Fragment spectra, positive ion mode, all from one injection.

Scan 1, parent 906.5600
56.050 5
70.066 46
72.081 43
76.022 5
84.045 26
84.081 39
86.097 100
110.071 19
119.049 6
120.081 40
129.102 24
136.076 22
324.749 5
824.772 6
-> Low-mass fragments fit 136.076 C8H10NO+, 120.081 C8H10N+, 110.071 C5H8N3+, 86.097 C5H12N+, 84.081 C5H10N+, 84.045 C4H6NO+, 72.081 C4H10N+, 70.066 C4H8N+. Possible markers: 136.076 (tyrosine immonium), 120.081 (phenylalanine immonium), 110.071 (histidine immonium). No formula scored well. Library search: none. Eluted at 335 s.

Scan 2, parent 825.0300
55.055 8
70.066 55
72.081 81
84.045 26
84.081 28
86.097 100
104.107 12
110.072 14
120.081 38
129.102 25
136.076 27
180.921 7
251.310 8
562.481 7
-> Low-mass fragments fit 136.076 C8H10NO+, 120.081 C8H10N+, 104.107 C5H14NO+, 86.097 C5H12N+, 84.081 C5H10N+, 84.045 C4H6NO+, 72.081 C4H10N+, 70.066 C4H8N+, 55.055 C4H7+. Possible markers: 136.076 (tyrosine immonium), 120.081 (phenylalanine immonium), 86.097 (leucine or isoleucine immonium). No formula scored well. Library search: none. Eluted at 336 s.

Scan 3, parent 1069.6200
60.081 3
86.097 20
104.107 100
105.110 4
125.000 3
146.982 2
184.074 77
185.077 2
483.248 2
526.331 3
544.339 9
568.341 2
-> Low-mass fragments fit 104.107 C5H14NO+, 86.097 C5H12N+. Possible markers: 104.107 (choline). No formula scored well. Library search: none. Eluted at 361 s.

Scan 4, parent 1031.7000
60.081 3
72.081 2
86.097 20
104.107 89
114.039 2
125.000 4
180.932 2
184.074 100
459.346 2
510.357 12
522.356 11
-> Best ion formula, uncertain: C49H106N2NaO14P2+. This ion alone may not settle the call. Eluted at 386 s.
Peak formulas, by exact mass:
m/z 104.107 C5H14NO+
m/z 86.097 C5H12N+

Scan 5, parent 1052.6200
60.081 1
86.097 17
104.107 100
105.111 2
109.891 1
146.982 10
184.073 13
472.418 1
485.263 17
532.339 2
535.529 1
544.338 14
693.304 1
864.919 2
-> Low-mass fragments fit 104.107 C5H14NO+, 86.097 C5H12N+. Possible markers: 104.107 (choline). No formula scored well. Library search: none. Eluted at 387 s.

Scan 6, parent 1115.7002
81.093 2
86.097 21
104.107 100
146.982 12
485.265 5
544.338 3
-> Low-mass fragments fit 104.107 C5H14NO+, 86.097 C5H12N+. Possible markers: 104.107 (choline), 86.097 (leucine or isoleucine immonium). No formula scored well. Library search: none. Eluted at 389 s.

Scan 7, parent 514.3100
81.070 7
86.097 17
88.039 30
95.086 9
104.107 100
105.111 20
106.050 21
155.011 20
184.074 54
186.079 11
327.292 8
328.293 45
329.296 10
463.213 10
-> Low-mass fragments fit 106.050 C3H8NO3+, 104.107 C5H14NO+, 95.086 C7H11+, 88.039 C3H6NO2+, 86.097 C5H12N+, 81.070 C6H9+. Possible markers: 104.107 (choline). No formula scored well. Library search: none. Eluted at 390 s.

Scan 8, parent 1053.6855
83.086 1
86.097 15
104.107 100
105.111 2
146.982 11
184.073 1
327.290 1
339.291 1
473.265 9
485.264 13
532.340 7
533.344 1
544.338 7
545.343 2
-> Low-mass fragments fit 104.107 C5H14NO+, 86.097 C5H12N+. Possible markers: 104.107 (choline). No formula scored well. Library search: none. Eluted at 392 s.

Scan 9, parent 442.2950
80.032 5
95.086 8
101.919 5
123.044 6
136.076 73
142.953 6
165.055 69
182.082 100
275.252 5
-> Likely formula C27H39NO4 ([M+H]+, ion C27H40NO4+). Likely class: Carboxylic acids and derivatives. Eluted at 404 s.
Peak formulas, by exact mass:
m/z 182.082 C9H12NO3+
m/z 165.055 C9H9O3+
m/z 136.076 C8H10NO+
m/z 123.044 C7H7O2+
m/z 95.086 C7H11+

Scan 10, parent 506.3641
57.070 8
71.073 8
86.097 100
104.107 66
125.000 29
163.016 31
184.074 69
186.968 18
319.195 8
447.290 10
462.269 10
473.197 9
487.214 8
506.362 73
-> Low-mass fragments fit 104.107 C5H14NO+, 86.097 C5H12N+, 57.070 C4H9+. Possible markers: 104.107 (choline). No formula scored well. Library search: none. Eluted at 409 s.

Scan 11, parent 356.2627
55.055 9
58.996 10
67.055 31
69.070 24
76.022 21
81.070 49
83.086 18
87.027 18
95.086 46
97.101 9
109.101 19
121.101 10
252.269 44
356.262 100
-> Best ion formula, uncertain: C20H38NO2S+. Eluted at 417 s.
Possible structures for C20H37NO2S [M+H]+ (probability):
20% CCCCCCCCC=CCCCCCCC1NC(C(=O)O)CS1 (in silico)
80% something else
Peak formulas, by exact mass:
m/z 356.262 precursor
m/z 252.269 C17H34N+ (loss of C3H4O2S)
m/z 121.101 C9H13+
m/z 109.101 C8H13+
m/z 97.101 C7H13+
m/z 95.086 C7H11+
m/z 87.027 C4H7S+
m/z 83.086 C6H11+
m/z 81.070 C6H9+
m/z 76.022 C2H6NS+
m/z 69.070 C5H9+
m/z 67.055 C5H7+
m/z 58.996 C2H3S+
m/z 55.055 C4H7+

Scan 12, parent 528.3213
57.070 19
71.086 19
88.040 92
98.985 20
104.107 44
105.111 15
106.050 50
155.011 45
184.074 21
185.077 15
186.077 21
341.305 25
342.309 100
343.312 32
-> Low-mass fragments fit 106.050 C3H8NO3+, 104.107 C5H14NO+, 88.040 C3H6NO2+, 71.086 C5H11+, 57.070 C4H9+. Possible markers: 104.107 (choline). No formula scored well. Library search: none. Eluted at 421 s.

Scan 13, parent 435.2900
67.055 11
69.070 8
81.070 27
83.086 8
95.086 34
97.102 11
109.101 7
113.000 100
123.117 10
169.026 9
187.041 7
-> Low-mass fragments fit 123.117 C9H15+, 109.101 C8H13+, 97.102 C7H13+, 95.086 C7H11+, 83.086 C6H11+, 81.070 C6H9+, 69.070 C5H9+, 67.055 C5H7+. No formula scored well. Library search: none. Eluted at 426 s.

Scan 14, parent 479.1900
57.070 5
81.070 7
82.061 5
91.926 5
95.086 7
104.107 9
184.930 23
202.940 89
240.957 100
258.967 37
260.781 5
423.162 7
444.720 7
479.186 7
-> Low-mass fragments fit 104.107 C5H14NO+, 95.086 C7H11+, 81.070 C6H9+, 57.070 C4H9+. No formula scored well. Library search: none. Eluted at 428 s.

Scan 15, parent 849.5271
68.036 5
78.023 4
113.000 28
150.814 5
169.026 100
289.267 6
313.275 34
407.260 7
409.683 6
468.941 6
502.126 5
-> Best ion formula, uncertain: C40H83O14P2+. Eluted at 430 s.
Possible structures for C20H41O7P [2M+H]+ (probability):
30% CCCCCCCCCCCCCCCC(=O)OCC(O)COP(=O)(O)OC
70% something else
Peak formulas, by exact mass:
m/z 407.260 C27H35O3+
m/z 313.275 C19H37O3+
m/z 169.026 C4H10O5P+
m/z 113.000 CH6O4P+

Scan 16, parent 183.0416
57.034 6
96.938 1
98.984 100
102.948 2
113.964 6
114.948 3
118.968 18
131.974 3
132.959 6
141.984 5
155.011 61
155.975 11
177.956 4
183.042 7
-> Likely formula C5H11O5P ([M+H]+, ion C5H12O5P+). Likely class: Organic phosphoric acids and derivatives. Eluted at 443 s.
Possible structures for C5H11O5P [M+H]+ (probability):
20% ethyl oxiran-2-ylmethyl hydrogen phosphate, CCOP(=O)(O)OCC1CO1
9% CCOP1(=O)OCC(CO)O1 (in silico)
3% CCOP1(=O)OCC(O)CO1 (in silico)
68% something else
Peak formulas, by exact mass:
m/z 183.042 precursor
m/z 155.011 C3H8O5P+ (loss of C2H4)
m/z 98.984 H4O4P+ (loss of C5H8O)
m/z 57.034 C3H5O+ (loss of C2H7O4P)

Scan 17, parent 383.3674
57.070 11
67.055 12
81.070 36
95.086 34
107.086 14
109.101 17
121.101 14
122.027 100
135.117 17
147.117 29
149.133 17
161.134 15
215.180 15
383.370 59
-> Best ion formula, uncertain: C28H47+. Likely class: Steroids and steroid derivatives. Eluted at 445 s.
Peak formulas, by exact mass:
m/z 383.370 precursor
m/z 215.180 C16H23+ (loss of C12H24)
m/z 161.134 C12H17+
m/z 149.133 C11H17+
m/z 147.117 C11H15+
m/z 135.117 C10H15+
m/z 121.101 C9H13+
m/z 109.101 C8H13+
m/z 107.086 C8H11+
m/z 95.086 C7H11+
m/z 81.070 C6H9+
m/z 67.055 C5H7+
m/z 57.070 C4H9+

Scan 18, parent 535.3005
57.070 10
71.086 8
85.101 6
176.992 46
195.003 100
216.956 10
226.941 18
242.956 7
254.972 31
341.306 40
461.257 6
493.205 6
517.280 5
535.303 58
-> Likely the lipid LPG 18:0 (C24H49O9P, [M+Na]+). Eluted at 448 s.
Peak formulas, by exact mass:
m/z 535.303 precursor
m/z 341.306 C21H41O3+ (loss of C3H8NaO6P)
m/z 195.003 C3H9NaO6P+
m/z 176.992 C3H7NaO5P+
m/z 85.101 C6H13+
m/z 71.086 C5H11+
m/z 57.070 C4H9+

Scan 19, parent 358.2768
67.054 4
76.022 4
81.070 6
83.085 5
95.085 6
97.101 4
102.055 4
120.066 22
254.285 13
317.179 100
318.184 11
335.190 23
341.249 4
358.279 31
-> Low-mass fragments fit 120.066 C4H10NO3+, 95.085 C7H11+, 81.070 C6H9+. No formula scored well. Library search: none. Eluted at 449 s.

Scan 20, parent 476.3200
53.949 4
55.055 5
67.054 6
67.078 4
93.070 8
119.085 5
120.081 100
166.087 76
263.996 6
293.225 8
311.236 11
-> Low-mass fragments fit 120.081 C8H10N+, 119.085 C9H11+, 93.070 C7H9+, 67.054 C5H7+. Possible markers: 120.081 (phenylalanine immonium). Formula candidates: C24H46NO8+ (score 0.26, explains 78%); C28H46NO3S+ (score 0.16, explains 78%). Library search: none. Eluted at 466 s.

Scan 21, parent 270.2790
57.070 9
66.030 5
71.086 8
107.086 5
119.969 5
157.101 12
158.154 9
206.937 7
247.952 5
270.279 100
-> Best ion formula, uncertain: C17H36NO+. Eluted at 472 s.

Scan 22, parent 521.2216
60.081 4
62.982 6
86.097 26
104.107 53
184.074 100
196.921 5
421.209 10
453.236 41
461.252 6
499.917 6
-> Low-mass fragments fit 104.107 C5H14NO+, 86.097 C5H12N+. Possible markers: 104.107 (choline). No formula scored well. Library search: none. Eluted at 474 s.

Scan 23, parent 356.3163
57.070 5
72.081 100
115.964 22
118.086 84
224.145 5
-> Likely formula C21H41NO3 ([M+H]+, ion C21H42NO3+). Likely class: Carboxylic acids and derivatives. Eluted at 476 s.
Possible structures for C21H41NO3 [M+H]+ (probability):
30% 2-(hexadecanoylamino)pentanoic acid, CCCCCCCCCCCCCCCC(=O)NC(CCC)C(=O)O
13% N-Palmitoyl valine, CCCCCCCCCCCCCCCC(=O)NC(C(=O)O)C(C)C
57% something else
Peak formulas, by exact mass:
m/z 118.086 C5H12NO2+
m/z 72.081 C4H10N+
m/z 57.070 C4H9+

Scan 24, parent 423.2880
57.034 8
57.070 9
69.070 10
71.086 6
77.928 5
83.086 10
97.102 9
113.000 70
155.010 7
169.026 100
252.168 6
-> Low-mass fragments fit 97.102 C7H13+, 83.086 C6H11+, 69.070 C5H9+, 57.070 C4H9+, 57.034 C3H5O+. Formula candidates: C21H44O6P+ (score 0.24, explains 84%). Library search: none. Eluted at 498 s.

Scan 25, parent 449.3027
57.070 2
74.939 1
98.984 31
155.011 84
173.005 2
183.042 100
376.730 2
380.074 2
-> Formula candidates: C23H46O6P+ (score 0.71, explains 83%). Top candidate: [M+H]+ of C23H45O6P. Under C23H46O6P+: peaks explained: 183.042 C5H12O5P+, 155.011 C3H8O5P+, 98.984 H4O4P+. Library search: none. Eluted at 547 s.

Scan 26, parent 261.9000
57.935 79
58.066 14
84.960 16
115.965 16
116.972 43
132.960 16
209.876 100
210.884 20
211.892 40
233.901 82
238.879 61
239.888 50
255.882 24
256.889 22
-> Likely inorganic or metal-containing ion. Eluted at 711 s.

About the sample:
Organism or sample type: Mus musculus
Instrument: Q Exactive
Extract: methanol-water (1:1)
Method: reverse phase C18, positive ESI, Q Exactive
Material: jejunum
Project: ABX 3D Mouse Plates 1-16
Tags: 3DMouse
Repository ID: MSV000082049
